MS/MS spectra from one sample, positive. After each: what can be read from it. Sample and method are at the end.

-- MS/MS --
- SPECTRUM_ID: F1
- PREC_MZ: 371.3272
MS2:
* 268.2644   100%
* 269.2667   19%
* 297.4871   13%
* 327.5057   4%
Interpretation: Ion formula C21H43N2O3+; adduct and structure open. tR 382 s.
Assigned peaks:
268.2644: C17H34NO+ loss of C4H9NO2

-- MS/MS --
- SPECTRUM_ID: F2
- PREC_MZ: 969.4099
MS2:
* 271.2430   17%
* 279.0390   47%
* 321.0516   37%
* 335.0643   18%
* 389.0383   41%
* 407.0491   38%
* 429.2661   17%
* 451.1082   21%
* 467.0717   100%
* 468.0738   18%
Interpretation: Formula: undetermined. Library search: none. tR 329 s.

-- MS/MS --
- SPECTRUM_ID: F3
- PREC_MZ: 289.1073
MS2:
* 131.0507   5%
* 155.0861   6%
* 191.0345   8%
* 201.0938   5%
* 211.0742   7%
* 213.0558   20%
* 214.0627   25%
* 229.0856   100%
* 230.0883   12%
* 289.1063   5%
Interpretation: Ion formula probably C16H17O5+. The call may need more than this one scan. tR 348 s.
Assigned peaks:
289.1063: precursor
229.0856: C14H13O3+ loss of C2H4O2
214.0627: C13H10O3+•
191.0345: C10H7O4+ loss of C6H10O
155.0861: C12H11+ loss of C4H6O5

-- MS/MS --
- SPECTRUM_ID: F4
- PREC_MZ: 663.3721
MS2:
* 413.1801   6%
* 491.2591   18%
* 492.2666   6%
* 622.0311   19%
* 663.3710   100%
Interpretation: Ion formula probably C34H56NaO11+. The call may need more than this one scan. tR 446 s.

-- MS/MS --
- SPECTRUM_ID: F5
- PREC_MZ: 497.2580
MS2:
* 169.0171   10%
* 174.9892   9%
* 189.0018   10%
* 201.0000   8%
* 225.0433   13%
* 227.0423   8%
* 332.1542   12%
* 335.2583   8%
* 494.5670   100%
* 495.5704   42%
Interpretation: Formula: undetermined. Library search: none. tR 579 s.

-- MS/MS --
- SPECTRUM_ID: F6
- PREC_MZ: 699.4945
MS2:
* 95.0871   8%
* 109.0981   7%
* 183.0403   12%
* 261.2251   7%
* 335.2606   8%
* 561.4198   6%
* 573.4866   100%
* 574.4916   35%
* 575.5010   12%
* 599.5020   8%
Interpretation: [M+H]+ of C39H71O8P; a weak lead is CCC=CCC=CCC=CCCCCCCCC(=O)OC(COC(=O)CCCCCCCCCCCCCCC)COP(=O)(O)OCC or something close to it. Likely class: Glycerophospholipids. A better scan would help confirm this. tR 521 s.
Assigned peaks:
599.5020: C39H67O4+ loss of H5O4P
573.4866: C37H65O4+ loss of C2H7O4P
Structure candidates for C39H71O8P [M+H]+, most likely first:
CCC=CCC=CCC=CCCCCCCCC(=O)OC(COC(=O)CCCCCCCCCCCCCCC)COP(=O)(O)OCC: 60%
none of these: 40%

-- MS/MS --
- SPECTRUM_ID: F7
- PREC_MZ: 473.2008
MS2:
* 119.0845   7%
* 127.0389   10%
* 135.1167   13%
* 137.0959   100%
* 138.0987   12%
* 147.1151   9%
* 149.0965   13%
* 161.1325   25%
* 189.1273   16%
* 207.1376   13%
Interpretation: Ion C22H33O11+, likely [M+H]+ of C22H32O11; structure open. tR 235 s.
Assigned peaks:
207.1376: C13H19O2+
189.1273: C13H17O+
161.1325: C12H17+
149.0965: C10H13O+
137.0959: C9H13O+
135.1167: C10H15+
127.0389: C6H7O3+
Structure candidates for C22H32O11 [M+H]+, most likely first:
CC1=CC(=O)CC(C)(C)C1C=CC(CO)OC1OC(COC(=O)CC(=O)O)C(O)C(O)C1O (in silico): 12%
none of these: 88%

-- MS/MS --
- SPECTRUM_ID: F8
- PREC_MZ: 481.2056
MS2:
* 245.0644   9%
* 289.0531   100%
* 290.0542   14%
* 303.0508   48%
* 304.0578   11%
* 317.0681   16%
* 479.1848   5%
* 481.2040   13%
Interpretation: Ion C22H34NaO10+, likely [M+Na]+ of C22H34O10; structure open. A better scan would help confirm this. tR 253 s.
Assigned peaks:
481.2040: precursor
289.0531: C9H14NaO9+ loss of C13H20O

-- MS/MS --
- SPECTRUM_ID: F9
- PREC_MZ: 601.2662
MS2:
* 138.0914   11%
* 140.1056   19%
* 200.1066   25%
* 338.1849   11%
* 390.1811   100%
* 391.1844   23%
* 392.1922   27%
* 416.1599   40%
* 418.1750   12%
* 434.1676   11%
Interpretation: By mass alone: 138.0914 C8H12NO+. Formula: undetermined. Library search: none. tR 284 s.

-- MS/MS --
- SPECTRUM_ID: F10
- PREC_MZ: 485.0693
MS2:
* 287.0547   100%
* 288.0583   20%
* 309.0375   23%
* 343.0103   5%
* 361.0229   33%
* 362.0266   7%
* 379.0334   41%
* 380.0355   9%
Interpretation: [M+Na]+ of C21H18O12; a weak lead is Luteolin 7-glucuronide, O=C(O)C1OC(Oc2cc(O)c3c(=O)cc(-c4ccc(O)c(O)c4)oc3c2)C(O)C(O)C1O or something close to it. Likely class: Flavonoids. tR 240 s.
Assigned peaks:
309.0375: C15H10NaO6+ loss of C6H8O6
287.0547: C15H11O6+ loss of C6H7NaO6
Structure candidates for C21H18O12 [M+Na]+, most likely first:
Scutellarein-7-glucuronide, O=C(O)C1OC(Oc2cc3oc(-c4ccc(O)cc4)cc(=O)c3c(O)c2O)C(O)C(O)C1O: 26%
Luteolin 7-glucuronide, O=C(O)C1OC(Oc2cc(O)c3c(=O)cc(-c4ccc(O)c(O)c4)oc3c2)C(O)C(O)C1O: 6%
Kaempferol 3-glucuronide, O=C(O)C1OC(Oc2c(-c3ccc(O)cc3)oc3cc(O)cc(O)c3c2=O)C(O)C(O)C1O: 6%
none of these: 62%

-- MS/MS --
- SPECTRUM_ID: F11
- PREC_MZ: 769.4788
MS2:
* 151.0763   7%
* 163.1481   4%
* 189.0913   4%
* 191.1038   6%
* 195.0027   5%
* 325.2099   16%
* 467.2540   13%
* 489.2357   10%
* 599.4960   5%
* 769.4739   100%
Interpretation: By mass alone: 163.1481 C12H19+. Formula: undetermined. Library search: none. tR 771 s.

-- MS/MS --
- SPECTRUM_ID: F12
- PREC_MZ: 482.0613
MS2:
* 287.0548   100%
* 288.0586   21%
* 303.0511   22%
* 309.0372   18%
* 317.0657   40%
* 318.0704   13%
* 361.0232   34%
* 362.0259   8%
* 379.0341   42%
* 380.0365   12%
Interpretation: Likely metal adduct ion. tR 241 s.

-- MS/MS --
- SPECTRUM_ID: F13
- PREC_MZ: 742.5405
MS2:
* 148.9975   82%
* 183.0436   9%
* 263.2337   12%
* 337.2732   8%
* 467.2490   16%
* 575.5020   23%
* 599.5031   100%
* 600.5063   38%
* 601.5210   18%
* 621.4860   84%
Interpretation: [M+NH4]+ of C41H73O8P; a weak lead is CCCCCC=CCC=CCCCCCCCC(=O)OCC(COP(=O)(O)OCC)OC(=O)CCCCCCCC=CCC=CCCCCC or something close to it. tR 674 s.
Assigned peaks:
621.4860: C34H70O7P+ loss of C7H7NO
601.5210: C39H69O4+ loss of C2H8NO4P
599.5031: C39H67O4+ loss of C2H10NO4P
575.5020: C37H67O4+ loss of C4H10NO4P
337.2732: C21H37O3+
183.0436: C12H7O2+
Structure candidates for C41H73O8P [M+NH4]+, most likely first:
CCCCCC=CCC=CCCCCCCCC(=O)OCC(COP(=O)(O)OCC)OC(=O)CCCCCCCC=CCC=CCCCCC: 62%
CCCC=CCC=CCCCCCCCC(=O)OCC(COP(=O)(O)OCC)OC(=O)CCCCCCCCCC=CCC=CCCCCC: 3%
none of these: 35%

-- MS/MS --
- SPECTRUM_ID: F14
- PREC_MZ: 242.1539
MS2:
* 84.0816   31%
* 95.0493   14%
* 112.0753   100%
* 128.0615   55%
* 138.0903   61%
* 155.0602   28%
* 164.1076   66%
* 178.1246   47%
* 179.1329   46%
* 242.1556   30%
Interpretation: Mass differences fit C6H6 to 164.1076. By mass alone: 164.1076 C10H14NO+, 95.0493 C6H7O+. Formula: undetermined. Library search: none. tR 366 s.

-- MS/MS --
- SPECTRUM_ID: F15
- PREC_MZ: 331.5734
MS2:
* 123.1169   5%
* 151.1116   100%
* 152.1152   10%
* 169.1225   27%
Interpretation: By mass alone: 123.1169 C9H15+. Formula: undetermined. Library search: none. tR 215 s.

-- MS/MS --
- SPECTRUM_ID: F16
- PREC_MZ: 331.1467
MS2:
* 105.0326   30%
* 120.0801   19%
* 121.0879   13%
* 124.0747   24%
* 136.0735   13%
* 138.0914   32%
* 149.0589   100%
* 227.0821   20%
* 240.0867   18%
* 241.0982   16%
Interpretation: By mass alone: 138.0914 C8H12NO+. Formula: undetermined. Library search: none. tR 274 s.

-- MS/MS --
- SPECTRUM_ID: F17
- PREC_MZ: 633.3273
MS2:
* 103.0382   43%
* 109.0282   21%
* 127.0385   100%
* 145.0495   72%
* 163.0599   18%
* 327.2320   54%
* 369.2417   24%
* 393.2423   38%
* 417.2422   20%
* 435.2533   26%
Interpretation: Ion C34H49O11+, likely [M+H]+ of C34H48O11; structure open. tR 278 s.
Assigned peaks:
435.2533: C28H35O4+ loss of C6H14O7
393.2423: C26H33O3+
369.2417: C24H33O3+
327.2320: C22H31O2+
163.0599: C6H11O5+
145.0495: C6H9O4+
127.0385: C6H7O3+
109.0282: C6H5O2+
103.0382: C4H7O3+

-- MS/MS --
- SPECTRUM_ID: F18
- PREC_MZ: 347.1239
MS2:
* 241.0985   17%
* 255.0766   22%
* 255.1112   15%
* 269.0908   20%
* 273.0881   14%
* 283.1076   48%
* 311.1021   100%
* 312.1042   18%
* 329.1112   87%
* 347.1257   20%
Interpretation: Ion C17H19N2O6+, likely [M+H]+ of C17H18N2O6; structure open. tR 234 s.
Assigned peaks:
347.1257: precursor
311.1021: C17H15N2O4+ loss of 2 H2O
283.1076: C16H15N2O3+ loss of CH2O2 + H2O
273.0881: C14H13N2O4+ loss of C3H6O2
255.0766: C14H11N2O3+ loss of C3H8O3
Structure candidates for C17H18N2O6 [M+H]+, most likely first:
O=Cc1cc(CCC(=O)O)c(Cc2[nH]c(C=O)cc2CCC(=O)O)[nH]1: 20%
none of these: 80%

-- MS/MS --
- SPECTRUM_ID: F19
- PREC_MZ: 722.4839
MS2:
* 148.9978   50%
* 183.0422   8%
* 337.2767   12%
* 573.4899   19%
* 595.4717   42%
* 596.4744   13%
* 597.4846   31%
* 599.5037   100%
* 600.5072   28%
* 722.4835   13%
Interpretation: Formula: undetermined. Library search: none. tR 574 s.

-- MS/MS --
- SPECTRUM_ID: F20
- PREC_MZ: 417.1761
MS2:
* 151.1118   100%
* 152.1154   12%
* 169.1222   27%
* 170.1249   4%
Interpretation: Ion C19H29O10+, likely [M+H]+ of C19H28O10; structure open. tR 238 s.
Assigned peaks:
169.1222: C10H17O2+
151.1118: C10H15O+

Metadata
Source given for the study: food metagenome
Mass spectrometer: maXis
Preparation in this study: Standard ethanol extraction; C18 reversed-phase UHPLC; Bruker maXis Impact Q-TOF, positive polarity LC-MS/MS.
Extract: ethanol
Method: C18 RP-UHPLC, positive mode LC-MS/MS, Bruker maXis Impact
Material: dill leaves
Study: GFOP - Food - Plate2 fruit vegetable
